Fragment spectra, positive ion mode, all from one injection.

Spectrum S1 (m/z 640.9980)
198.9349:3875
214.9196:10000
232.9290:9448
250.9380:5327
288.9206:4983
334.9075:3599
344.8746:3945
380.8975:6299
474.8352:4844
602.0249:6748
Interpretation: Reads as inorganic or metal-containing ion. tR 0.2 min.

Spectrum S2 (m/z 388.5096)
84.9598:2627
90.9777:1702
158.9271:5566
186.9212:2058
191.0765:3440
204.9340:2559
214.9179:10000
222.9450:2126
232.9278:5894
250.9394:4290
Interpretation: Reads as inorganic or metal-containing ion. tR 0.2 min.

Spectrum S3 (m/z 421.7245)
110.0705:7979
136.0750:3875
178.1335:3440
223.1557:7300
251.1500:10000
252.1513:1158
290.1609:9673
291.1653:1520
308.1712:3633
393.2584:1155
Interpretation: By mass alone: 110.0705 C5H8N3+. Often a marker: 110.0705 (histidine immonium); isomers are possible. tR 3.2 min.

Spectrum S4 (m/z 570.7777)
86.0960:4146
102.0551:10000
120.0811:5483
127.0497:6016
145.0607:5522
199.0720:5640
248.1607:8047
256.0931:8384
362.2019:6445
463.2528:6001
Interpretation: By mass alone: 145.0607 C5H9N2O3+, 127.0497 C5H7N2O2+, 120.0811 C8H10N+, 102.0551 C4H8NO2+, 86.0960 C5H12N+. Often a marker: 120.0811 (phenylalanine immonium), 86.0960 (leucine or isoleucine immonium); isomers are possible. tR 3.4 min.

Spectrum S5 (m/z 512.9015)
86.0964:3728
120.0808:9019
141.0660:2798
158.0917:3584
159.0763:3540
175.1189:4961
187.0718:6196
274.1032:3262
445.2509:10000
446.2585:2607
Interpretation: By mass alone: 159.0763 C6H11N2O3+, 158.0917 C6H12N3O2+, 141.0660 C6H9N2O2+, 120.0808 C8H10N+, 86.0964 C5H12N+. Often a marker: 120.0808 (phenylalanine immonium), 86.0964 (leucine or isoleucine immonium); isomers are possible. tR 3.7 min.

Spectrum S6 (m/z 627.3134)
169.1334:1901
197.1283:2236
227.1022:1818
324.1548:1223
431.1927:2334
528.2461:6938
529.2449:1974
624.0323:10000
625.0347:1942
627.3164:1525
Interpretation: Ion C31H43N6O8+, likely [M+H]+ of C31H42N6O8; structure open. tR 3.8 min.
Fragment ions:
169.1334 = C9H17N2O+
197.1283 = C10H17N2O2+
227.1022 = C10H15N2O4+
324.1548 = C15H22N3O5+
431.1927 = C21H27N4O6+
529.2449 = C30H33N4O5+ loss of CH10N2O3
627.3164 = C31H43N6O8+ precursor
Candidates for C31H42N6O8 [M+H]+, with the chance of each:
CC(C)C(N)C(=O)N1CCCC1C(=O)N1CCCC1C(=O)NC(CCC(=O)O)C(=O)NC(Cc1c[nH]c2ccccc12)C(=O)O (in silico) (0.23)
not listed (0.77)

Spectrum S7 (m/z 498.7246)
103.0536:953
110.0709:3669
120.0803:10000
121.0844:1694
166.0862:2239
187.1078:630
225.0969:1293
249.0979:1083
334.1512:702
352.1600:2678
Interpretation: By mass alone: 120.0803 C8H10N+, 110.0709 C5H8N3+, 103.0536 C8H7+. Often a marker: 120.0803 (phenylalanine immonium), 110.0709 (histidine immonium); isomers are possible. tR 3.9 min.

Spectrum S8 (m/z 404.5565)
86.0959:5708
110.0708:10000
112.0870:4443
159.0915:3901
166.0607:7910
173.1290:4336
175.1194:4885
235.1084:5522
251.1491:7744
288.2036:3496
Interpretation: By mass alone: 159.0915 C10H11N2+, 112.0870 C5H10N3+, 110.0708 C5H8N3+, 86.0959 C5H12N+. Often a marker: 159.0915 (tryptophan immonium), 110.0708 (histidine immonium), 86.0959 (leucine or isoleucine immonium); isomers are possible. tR 4.0 min.

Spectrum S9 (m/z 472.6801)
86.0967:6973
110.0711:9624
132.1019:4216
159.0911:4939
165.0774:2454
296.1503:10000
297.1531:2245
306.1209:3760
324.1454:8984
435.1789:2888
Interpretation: By mass alone: 159.0911 C10H11N2+, 132.1019 C6H14NO2+, 110.0711 C5H8N3+, 86.0967 C5H12N+. Often a marker: 159.0911 (tryptophan immonium), 110.0711 (histidine immonium), 86.0967 (leucine or isoleucine immonium); isomers are possible. tR 4.0 min.

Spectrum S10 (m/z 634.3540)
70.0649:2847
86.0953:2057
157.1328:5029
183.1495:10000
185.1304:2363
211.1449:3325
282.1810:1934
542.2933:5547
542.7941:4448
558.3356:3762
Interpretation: By mass alone: 70.0649 C4H8N+. Often a marker: 70.0649 (proline immonium); isomers are possible. tR 4.0 min.

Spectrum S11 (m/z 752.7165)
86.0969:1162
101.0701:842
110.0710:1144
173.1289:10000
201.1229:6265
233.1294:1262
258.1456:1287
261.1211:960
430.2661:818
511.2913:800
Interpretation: By mass alone: 110.0710 C5H8N3+, 101.0701 C4H9N2O+, 86.0969 C5H12N+. tR 4.1 min.

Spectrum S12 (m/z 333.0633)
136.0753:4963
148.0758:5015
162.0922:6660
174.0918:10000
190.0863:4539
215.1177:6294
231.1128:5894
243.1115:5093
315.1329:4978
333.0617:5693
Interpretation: The ion is C12H14N4NaO4S+. Another ion of the same compound would help confirm this. tR 4.5 min.

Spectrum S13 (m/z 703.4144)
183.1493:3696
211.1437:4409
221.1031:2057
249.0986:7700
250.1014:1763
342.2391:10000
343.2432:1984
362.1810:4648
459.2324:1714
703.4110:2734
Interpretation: Ion C34H55N8O8+, likely [M+H]+ of C34H54N8O8; structure open. tR 4.5 min.
Fragment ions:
183.1493 = C10H19N2O+
211.1437 = C11H19N2O2+
221.1031 = C10H13N4O2+
249.0986 = C11H13N4O3+
703.4110 = C34H55N8O8+ precursor

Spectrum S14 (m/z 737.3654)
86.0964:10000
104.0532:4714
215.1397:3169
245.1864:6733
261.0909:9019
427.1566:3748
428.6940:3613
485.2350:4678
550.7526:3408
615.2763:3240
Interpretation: By mass alone: 86.0964 C5H12N+. Often a marker: 86.0964 (leucine or isoleucine immonium); isomers are possible. tR 4.8 min.

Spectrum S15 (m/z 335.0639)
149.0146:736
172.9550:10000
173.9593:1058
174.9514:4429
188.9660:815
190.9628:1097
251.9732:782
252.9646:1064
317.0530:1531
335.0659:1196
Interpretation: Reads as inorganic or metal-containing ion. tR 5.0 min.

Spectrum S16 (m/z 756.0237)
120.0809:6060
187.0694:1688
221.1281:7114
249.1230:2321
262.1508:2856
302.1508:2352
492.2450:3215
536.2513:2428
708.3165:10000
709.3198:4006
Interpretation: By mass alone: 120.0809 C8H10N+. Often a marker: 120.0809 (phenylalanine immonium); isomers are possible. tR 5.1 min.

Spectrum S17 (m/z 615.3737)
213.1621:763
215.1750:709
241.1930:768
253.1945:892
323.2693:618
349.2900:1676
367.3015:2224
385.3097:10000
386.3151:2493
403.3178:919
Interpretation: Ion formula probably C32H55O11+. This spectrum alone may not be enough to confirm it. tR 5.3 min.
Fragment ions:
253.1945 = C19H25+
385.3097 = C26H41O2+

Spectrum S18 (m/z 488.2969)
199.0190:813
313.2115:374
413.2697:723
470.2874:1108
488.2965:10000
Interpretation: Tentatively glycocholic acid, CC(CCC(=O)NCC(=O)O)C1CCC2C3C(O)CC4CC(O)CCC4(C)C3CC(O)C12C or a related isomer (C26H43NO6, [M+Na]+). Likely class: Steroids and steroid derivatives. tR 5.4 min.
Fragment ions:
413.2697 = C26H37O4+ loss of H6NNaO2
470.2874 = C26H41NNaO5+ loss of H2O
488.2965 = C26H43NNaO6+ precursor
Candidates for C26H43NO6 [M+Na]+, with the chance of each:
CC(CCC(=O)NCC(=O)O)C1CCC2C3CC(O)C4CC(O)CCC4(C)C3CC(O)C12C (0.06)
glycocholic acid, CC(CCC(=O)NCC(=O)O)C1CCC2C3C(O)CC4CC(O)CCC4(C)C3CC(O)C12C (0.04)
glycohyocholic acid, CC(CCC(=O)NCC(=O)O)C1CCC2C3C(O)C(O)C4CC(O)CCC4(C)C3CCC12C (0.04)
CC(CCC(=O)NCC(=O)O)C1CCC2C3(O)CCC4CC(O)CCC4(C)C3CC(O)C12C (0.04)
not listed (0.82)

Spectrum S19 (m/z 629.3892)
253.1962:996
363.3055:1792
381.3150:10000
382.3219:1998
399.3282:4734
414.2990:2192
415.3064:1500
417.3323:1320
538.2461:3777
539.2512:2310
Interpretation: The ion is C33H57O11+. A better scan would help confirm this. Much of the strong signal is not assigned to this ion. tR 5.5 min.

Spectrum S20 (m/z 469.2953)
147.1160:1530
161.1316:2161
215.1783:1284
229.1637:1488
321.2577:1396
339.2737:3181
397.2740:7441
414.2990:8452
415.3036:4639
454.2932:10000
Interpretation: By mass alone: 161.1316 C12H17+, 147.1160 C11H15+. tR 6.0 min.

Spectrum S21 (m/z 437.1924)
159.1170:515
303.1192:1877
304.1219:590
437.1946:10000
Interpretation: Ion formula probably C24H30NaO6+. A better scan would help confirm this. tR 6.3 min.
Fragment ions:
159.1170 = C12H15+
303.1192 = C15H20NaO5+
437.1946 = C24H30NaO6+ precursor
Candidates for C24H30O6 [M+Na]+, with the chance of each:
Dimethyldibenzylidene sorbitol, Cc1ccc(C2OC3COC(c4ccc(C)c(C)c4)OC3C(C(O)CO)O2)cc1C (0.17)
CCc1ccc(C2OC3COC(c4ccc(CC)cc4)OC3C(C(O)CO)O2)cc1 (0.07)
not listed (0.76)

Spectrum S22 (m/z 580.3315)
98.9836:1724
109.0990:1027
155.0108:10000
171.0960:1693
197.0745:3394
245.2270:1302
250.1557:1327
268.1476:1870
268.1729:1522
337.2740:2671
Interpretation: Ion formula probably C32H46N5O3S+. tR 6.7 min.

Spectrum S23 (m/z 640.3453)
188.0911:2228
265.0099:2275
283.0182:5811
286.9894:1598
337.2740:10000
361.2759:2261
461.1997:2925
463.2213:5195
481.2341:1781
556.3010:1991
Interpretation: Ion formula probably C29H55NO12P+. tR 6.7 min.
Fragment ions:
188.0911 = C8H14NO4+
265.0099 = C8H10O8P+
337.2740 = C21H37O3+
361.2759 = C26H35N+•
556.3010 = C28H47NO8P+ loss of CH8O4
Candidates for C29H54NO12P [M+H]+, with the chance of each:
CCCCCC=CCC=CCCCCCCCC(=O)OCC(O)COP(=O)(O)OCCNCC1(O)OCC(O)C(O)C1O (0.26)
CCCCCC=CCC=CCCCCCCCC(=O)OC(CO)COP(=O)(O)OCCNCC1(O)OCC(O)C(O)C1O (0.17)
Hexosyl LPE 18:2, CCCCCC=CCC=CCCCCCCCC(=O)OC(CO)COP(=O)(O)OCCNC1OC(CO)C(O)C(O)C1O (0.06)
not listed (0.51)

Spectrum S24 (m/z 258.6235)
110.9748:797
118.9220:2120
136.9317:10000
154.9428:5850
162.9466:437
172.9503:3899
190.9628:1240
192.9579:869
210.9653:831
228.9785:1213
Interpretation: Reads as inorganic or metal-containing ion. tR 6.8 min.

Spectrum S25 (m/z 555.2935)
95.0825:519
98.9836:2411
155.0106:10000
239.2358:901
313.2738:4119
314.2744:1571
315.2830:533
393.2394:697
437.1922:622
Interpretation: Tentatively the lipid LPI 16:0 (C25H49O12P, [M+H-H2O]+). tR 6.9 min.
Fragment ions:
98.9836 = H4O4P+
155.0106 = C3H8O5P+
239.2358 = C16H31O+
313.2738 = C19H37O3+
393.2394 = C19H38O6P+
437.1922 = C19H34O9P+

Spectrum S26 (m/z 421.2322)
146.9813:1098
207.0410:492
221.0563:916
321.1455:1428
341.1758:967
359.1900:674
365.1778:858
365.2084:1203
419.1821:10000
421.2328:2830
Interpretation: Ion formula probably C18H39NaO7P+. This spectrum alone may not be enough to confirm it. Much of the strong signal is not assigned to this ion. tR 7.3 min.

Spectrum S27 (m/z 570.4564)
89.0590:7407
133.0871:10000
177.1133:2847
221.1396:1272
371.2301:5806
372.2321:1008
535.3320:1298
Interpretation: Ion formula probably C29H64NO9+. A better scan would help confirm this. tR 8.1 min.

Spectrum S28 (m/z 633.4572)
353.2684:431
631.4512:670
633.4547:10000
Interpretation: Ion formula probably C32H66NaO10+. Another ion of the same compound would help confirm this. tR 8.4 min.

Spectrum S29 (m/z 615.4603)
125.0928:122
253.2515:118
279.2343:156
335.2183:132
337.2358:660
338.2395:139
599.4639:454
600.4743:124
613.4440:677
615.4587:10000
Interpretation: Ion C36H64NaO6+, likely [M+Na]+ of C36H64O6; structure open. tR 9.2 min.

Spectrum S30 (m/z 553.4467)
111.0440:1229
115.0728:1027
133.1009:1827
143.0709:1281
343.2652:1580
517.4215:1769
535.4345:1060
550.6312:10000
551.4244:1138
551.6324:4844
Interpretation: Ion formula probably C33H61O6+. Much of the strong signal is not assigned to this ion. tR 9.6 min.

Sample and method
Source: Homo sapiens
Instrument: maXis
Study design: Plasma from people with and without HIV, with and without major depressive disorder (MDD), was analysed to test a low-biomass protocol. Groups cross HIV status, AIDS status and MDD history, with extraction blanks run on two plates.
Material: blood plasma
Mdd onset: After HIV
Clinical group: HIV+, Lifetime MDD
Dataset: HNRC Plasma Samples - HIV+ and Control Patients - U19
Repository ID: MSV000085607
